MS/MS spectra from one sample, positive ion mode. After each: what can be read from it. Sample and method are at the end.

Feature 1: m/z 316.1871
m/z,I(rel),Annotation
70.0655,995,C4H8N+
72.0811,52,C4H10N+
81.0701,22,
84.0447,28,
84.0810,87,C5H10N+
86.0966,999,C5H12N+
87.0554,51,C3H7N2O+
99.0441,24,
102.0915,20,
110.0713,27,
116.0708,593,C5H10NO2+
116.1071,23,
120.0809,47,C8H10N+
123.1170,39,
128.1072,29,
129.1024,45,C6H13N2O+
132.1018,26,
157.0975,92,C7H13N2O2+
159.0655,53,C7H11O4+
173.1288,347,C8H17N2O2+
176.0924,29,
185.0923,104,C8H13N2O3+
199.1807,202,C11H23N2O+
201.1236,61,C9H17N2O3+
203.1397,42,C9H19N2O3+
216.1235,129,C10H18NO4+
219.1347,64,C9H19N2O4+
227.1757,77,C12H23N2O2+
[M+H]+ of C14H25N3O5; a weak lead is Ser-Leu-Pro, CC(C)CC(NC(=O)C(N)CO)C(=O)N1CCCC1C(=O)O or something close to it. Class: Carboxylic acids and derivatives. Confidence 0.52. RT = 455 s.
Chance of each structure for C14H25N3O5 [M+H]+: Ser-Ile-Pro, CCC(C)C(NC(=O)C(N)CO)C(=O)N1CCCC1C(=O)O 0.17; Ser-Leu-Pro, CC(C)CC(NC(=O)C(N)CO)C(=O)N1CCCC1C(=O)O 0.05; Ile-Ser-Pro, CCC(C)C(N)C(=O)NC(CO)C(=O)N1CCCC1C(=O)O 0.05; not listed 0.73

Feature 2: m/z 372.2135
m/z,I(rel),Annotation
70.0655,74,C4H8N+
95.0605,672,C5H7N2+
112.0871,394,C5H10N3+
192.1497,108,C11H18N3+
210.1605,999,C11H20N3O+
372.2134,235,C17H30N3O6+ (precursor)
Likely formula C17H29N3O6 ([M+H]+, ion C17H30N3O6+). Confidence 0.80. RT = 455 s.
Chance of each structure for C17H29N3O6 [M+H]+: CCCCCC(=O)NCCc1cncn1C1OC(CO)C(O)C(O)C1O (in silico) 0.13; not listed 0.87

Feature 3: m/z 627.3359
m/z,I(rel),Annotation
70.0655,948,C4H8N+
72.0812,91,C4H10N+
115.0869,25,
128.1071,39,
141.1024,134,C7H13N2O+
144.0659,41,C6H10NO3+
162.0764,153,C6H12NO4+
169.0975,145,C8H13N2O2+
173.1289,42,C8H17N2O2+
183.1131,28,
199.1080,26,
201.1236,39,
259.1291,999,C11H19N2O5+
280.1659,31,
369.2142,52,C17H29N4O5+
427.2194,173,C19H31N4O7+
Likely formula C28H46N6O10 ([M+H]+, ion C28H47N6O10+). Confidence 0.78. RT = 456 s

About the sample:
Sample origin: Solanum lycopersicum
Acquired on: Q Exactive
Extract: methanol-water (1:1)
Material: Seed
Method: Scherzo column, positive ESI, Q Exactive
Title: Tomato Endophyte Positive Mode
